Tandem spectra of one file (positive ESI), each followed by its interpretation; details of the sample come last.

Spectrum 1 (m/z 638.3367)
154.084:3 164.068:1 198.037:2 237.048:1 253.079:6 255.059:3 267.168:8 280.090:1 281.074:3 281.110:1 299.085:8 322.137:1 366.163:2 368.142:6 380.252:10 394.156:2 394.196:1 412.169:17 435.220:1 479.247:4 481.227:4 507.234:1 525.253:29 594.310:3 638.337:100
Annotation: Ion formula probably C28H49N5NaO10+. This ion alone may not settle the call. Confidence 0.90. It comes off at 7.5 min.
Peak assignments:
638.337 = precursor
525.253 = C22H38N4NaO9+
481.227 = C20H34N4NaO8+
281.074 = C7H13N4O8+
154.084 = C6H13NNaO2+

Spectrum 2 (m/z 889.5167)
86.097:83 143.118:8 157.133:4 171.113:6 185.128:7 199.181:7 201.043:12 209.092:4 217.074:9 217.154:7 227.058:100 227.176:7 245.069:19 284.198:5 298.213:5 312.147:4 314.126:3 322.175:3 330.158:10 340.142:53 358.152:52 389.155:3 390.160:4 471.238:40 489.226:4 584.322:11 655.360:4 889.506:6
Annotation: Fragments with one fitting formula: 171.113 C8H15N2O2+, 143.118 C7H15N2O+, 86.097 C5H12N+. Formula: undetermined. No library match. It comes off at 7.5 min.

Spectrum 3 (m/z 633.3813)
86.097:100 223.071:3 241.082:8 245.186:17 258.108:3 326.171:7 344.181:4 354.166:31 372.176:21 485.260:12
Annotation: Fragments with one fitting formula: 86.097 C5H12N+. Formula: undetermined. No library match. It comes off at 7.5 min.

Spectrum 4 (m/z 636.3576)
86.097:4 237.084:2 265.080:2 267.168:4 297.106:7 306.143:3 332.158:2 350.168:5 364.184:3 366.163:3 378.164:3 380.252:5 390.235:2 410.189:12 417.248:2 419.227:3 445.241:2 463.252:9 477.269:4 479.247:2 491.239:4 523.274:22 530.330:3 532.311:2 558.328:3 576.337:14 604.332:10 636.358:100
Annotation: Ion formula probably C29H51N5NaO9+. Confidence 0.81. It comes off at 7.5 min.
Peak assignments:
636.358 = precursor
604.332 = C28H47N5NaO8+ loss of CH4O
576.337 = C27H47N5NaO7+ loss of C2H4O2
558.328 = C27H45N5NaO6+ loss of C2H6O3
532.311 = C25H43N5NaO6+
530.330 = C25H49NNaO9+
523.274 = C23H40N4NaO8+
491.239 = C23H36N2NaO8+
477.269 = C22H38N4NaO6+
445.241 = C20H38NaO9+
410.189 = C14H28N5O9+
265.080 = C10H14N2NaO5+
86.097 = C5H12N+

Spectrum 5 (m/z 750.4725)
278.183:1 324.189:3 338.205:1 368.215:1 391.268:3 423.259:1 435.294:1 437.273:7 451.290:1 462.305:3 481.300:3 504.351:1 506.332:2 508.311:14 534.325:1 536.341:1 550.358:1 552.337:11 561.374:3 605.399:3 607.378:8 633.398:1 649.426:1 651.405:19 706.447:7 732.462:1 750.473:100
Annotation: Ion formula probably C35H65N7NaO9+. Confidence 0.51. It comes off at 7.5 min.
Peak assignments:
750.473 = precursor
706.447 = C33H61N7NaO8+ loss of C2H4O
651.405 = C30H56N6NaO8+ loss of C5H9NO
649.426 = C31H58N6NaO7+
607.378 = C28H52N6NaO7+
324.189 = C11H26N5O6+
278.183 = C10H24N5O4+

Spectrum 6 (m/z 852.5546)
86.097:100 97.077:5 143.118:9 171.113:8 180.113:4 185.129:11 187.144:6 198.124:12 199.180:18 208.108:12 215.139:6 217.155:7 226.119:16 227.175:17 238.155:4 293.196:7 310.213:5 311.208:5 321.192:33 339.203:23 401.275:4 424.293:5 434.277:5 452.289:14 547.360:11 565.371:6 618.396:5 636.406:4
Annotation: Fragments with one fitting formula: 171.113 C8H15N2O2+, 143.118 C7H15N2O+, 86.097 C5H12N+. Formula: undetermined. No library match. It comes off at 7.5 min.

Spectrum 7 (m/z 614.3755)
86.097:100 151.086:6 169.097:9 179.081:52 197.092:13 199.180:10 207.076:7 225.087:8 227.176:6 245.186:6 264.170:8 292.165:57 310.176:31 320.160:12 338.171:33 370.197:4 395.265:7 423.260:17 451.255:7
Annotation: Ion formula probably C29H52N5O9+. This ion alone may not settle the call. Confidence 0.79. It comes off at 7.5 min.
Peak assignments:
451.255 = C22H35N4O6+
338.171 = C16H24N3O5+
320.160 = C16H22N3O4+
310.176 = C15H24N3O4+
292.165 = C15H22N3O3+
264.170 = C14H22N3O2+
245.186 = C12H25N2O3+
227.176 = C12H23N2O2+
225.087 = C10H13N2O4+
207.076 = C10H11N2O3+
199.180 = C11H23N2O+
197.092 = C9H13N2O3+
179.081 = C9H11N2O2+
169.097 = C8H13N2O2+
151.086 = C8H11N2O+
86.097 = C5H12N+

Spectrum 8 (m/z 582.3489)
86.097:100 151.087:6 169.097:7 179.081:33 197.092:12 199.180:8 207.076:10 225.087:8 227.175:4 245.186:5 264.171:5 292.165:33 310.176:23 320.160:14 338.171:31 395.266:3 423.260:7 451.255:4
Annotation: Fragments with one fitting formula: 169.097 C8H13N2O2+, 151.087 C8H11N2O+, 86.097 C5H12N+. Candidate ion formulas, none certain: C28H48N5O8+ (score 0.20, explains 100%). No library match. It comes off at 7.5 min.

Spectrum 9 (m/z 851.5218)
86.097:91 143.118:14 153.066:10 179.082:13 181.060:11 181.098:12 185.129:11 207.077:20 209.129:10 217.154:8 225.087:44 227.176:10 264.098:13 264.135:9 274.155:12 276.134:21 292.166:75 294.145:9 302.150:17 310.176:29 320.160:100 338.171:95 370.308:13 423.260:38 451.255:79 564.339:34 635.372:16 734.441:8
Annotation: Fragments with one fitting formula: 153.066 C7H9N2O2+, 143.118 C7H15N2O+, 86.097 C5H12N+. Formula: undetermined. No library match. It comes off at 7.6 min.

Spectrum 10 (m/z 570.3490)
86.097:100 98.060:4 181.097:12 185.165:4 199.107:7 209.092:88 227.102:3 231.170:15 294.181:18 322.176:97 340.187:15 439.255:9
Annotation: C27H48N5O8+; most likely C27H47N5O8 as [M+H]+. No structure assigned. Likely class: Carboxylic acids and derivatives. Confidence 0.75. It comes off at 7.6 min.
Peak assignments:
439.255 = C21H35N4O6+
340.187 = C16H26N3O5+
322.176 = C16H24N3O4+
294.181 = C15H24N3O3+
231.170 = C11H23N2O3+
209.092 = C10H13N2O3+
199.107 = C9H15N2O3+
185.165 = C10H21N2O+
181.097 = C9H13N2O2+
98.060 = C5H8NO+
86.097 = C5H12N+

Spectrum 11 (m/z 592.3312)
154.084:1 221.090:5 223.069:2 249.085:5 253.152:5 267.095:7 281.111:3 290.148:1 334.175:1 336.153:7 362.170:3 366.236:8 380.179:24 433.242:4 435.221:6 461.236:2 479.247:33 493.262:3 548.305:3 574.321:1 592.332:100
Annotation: C27H47N5NaO8+; most likely C27H47N5O8 as [M+Na]+. No structure assigned. Confidence 0.71. It comes off at 7.6 min.
Peak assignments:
592.332 = precursor
479.247 = C21H36N4NaO7+
435.221 = C19H32N4NaO6+
433.242 = C20H34N4NaO5+
362.170 = C16H25N3NaO5+
334.175 = C15H25N3NaO4+
253.152 = C8H21N4O5+
249.085 = C10H14N2NaO4+
221.090 = C9H14N2NaO3+

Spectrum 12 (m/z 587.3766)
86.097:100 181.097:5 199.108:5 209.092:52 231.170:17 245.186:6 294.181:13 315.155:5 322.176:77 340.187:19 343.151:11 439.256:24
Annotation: Ion formula probably C27H51N6O8+. Confidence 0.60. It comes off at 7.6 min.
Peak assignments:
439.256 = C21H35N4O6+
343.151 = C15H23N2O7+
340.187 = C16H26N3O5+
322.176 = C16H24N3O4+
315.155 = C14H23N2O6+
231.170 = C11H23N2O3+
209.092 = C10H13N2O3+
199.108 = C9H15N2O3+
181.097 = C9H13N2O2+
86.097 = C5H12N+

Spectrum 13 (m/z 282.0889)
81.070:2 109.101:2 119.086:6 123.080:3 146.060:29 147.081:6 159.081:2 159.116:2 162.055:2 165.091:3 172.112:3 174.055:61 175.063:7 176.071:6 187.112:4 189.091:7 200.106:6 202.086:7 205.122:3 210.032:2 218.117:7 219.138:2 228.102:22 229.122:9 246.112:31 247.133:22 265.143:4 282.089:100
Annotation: C14H17ClNO3+; most likely C14H16ClNO3 as [M+H]+. No structure assigned. Confidence 0.80. It comes off at 7.6 min.
Peak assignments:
282.089 = precursor
246.112 = C14H16NO3+ loss of HCl
228.102 = C14H14NO2+ loss of H3ClO
218.117 = C13H16NO2+ loss of CHClO
205.122 = C13H17O2+ loss of CClNO
202.086 = C12H12NO2+ loss of C2H5ClO
200.106 = C13H14NO+ loss of CH3ClO2
189.091 = C12H13O2+ loss of C2H4ClNO
187.112 = C13H15O+ loss of CH2ClNO2
176.071 = C10H10NO2+
175.063 = C10H9NO2+•
174.055 = C10H8NO2+
172.112 = C12H14N+
165.091 = C10H13O2+
147.081 = C10H11O+
146.060 = C9H8NO+
123.080 = C8H11O+
119.086 = C9H11+

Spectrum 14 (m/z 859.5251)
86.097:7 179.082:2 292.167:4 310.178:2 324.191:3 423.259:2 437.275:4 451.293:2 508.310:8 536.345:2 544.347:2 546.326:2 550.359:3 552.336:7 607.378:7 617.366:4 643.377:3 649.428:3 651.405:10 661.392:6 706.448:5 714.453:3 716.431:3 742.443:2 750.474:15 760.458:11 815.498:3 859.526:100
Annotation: Fragments with one fitting formula: 86.097 C5H12N+. Formula: undetermined. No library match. It comes off at 7.6 min.

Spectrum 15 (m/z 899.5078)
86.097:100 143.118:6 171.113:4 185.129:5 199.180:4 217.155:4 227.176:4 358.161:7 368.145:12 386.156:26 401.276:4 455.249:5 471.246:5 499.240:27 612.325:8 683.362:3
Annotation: Fragments with one fitting formula: 143.118 C7H15N2O+, 86.097 C5H12N+. Formula: undetermined. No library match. It comes off at 7.6 min.

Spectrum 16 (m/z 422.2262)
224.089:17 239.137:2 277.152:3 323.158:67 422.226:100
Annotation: C19H33N3NaO6+; most likely C19H33N3O6 as [M+Na]+. No structure assigned. Likely class: Carboxylic acids and derivatives. This ion alone may not settle the call. Confidence 0.85. It comes off at 7.6 min.
Peak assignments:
422.226 = precursor
323.158 = C14H24N2NaO5+ loss of C5H9NO
277.152 = C13H22N2NaO3+

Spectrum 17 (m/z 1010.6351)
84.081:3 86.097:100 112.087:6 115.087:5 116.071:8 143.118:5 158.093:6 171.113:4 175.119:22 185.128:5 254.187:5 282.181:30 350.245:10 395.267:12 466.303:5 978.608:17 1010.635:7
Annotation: Fragments with one fitting formula: 158.093 C6H12N3O2+, 143.118 C7H15N2O+, 116.071 C5H10NO2+, 115.087 C5H11N2O+, 112.087 C5H10N3+, 86.097 C5H12N+. Formula: undetermined. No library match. It comes off at 7.6 min.

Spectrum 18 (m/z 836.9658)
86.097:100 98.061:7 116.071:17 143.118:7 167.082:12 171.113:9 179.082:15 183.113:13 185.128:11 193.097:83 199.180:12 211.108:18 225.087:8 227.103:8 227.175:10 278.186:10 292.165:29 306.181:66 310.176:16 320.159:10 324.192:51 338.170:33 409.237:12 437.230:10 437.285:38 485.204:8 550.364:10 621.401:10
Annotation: Fragments with one fitting formula: 171.113 C8H15N2O2+, 167.082 C8H11N2O2+, 143.118 C7H15N2O+, 116.071 C5H10NO2+, 98.061 C5H8NO+, 86.097 C5H12N+. Formula: undetermined. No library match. It comes off at 7.7 min.

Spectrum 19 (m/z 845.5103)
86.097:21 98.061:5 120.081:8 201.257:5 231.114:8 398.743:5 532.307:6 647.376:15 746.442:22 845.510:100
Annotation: Fragments with one fitting formula: 120.081 C8H10N+, 98.061 C5H8NO+, 86.097 C5H12N+. Formula: undetermined. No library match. It comes off at 7.7 min.

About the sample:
Source given for the study: environmental samples
Acquired on: Q Exactive
Preparation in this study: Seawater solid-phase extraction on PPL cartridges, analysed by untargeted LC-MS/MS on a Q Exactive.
Extract: PPL solid-phase extraction
Material: coastal sea water DOM
Dataset: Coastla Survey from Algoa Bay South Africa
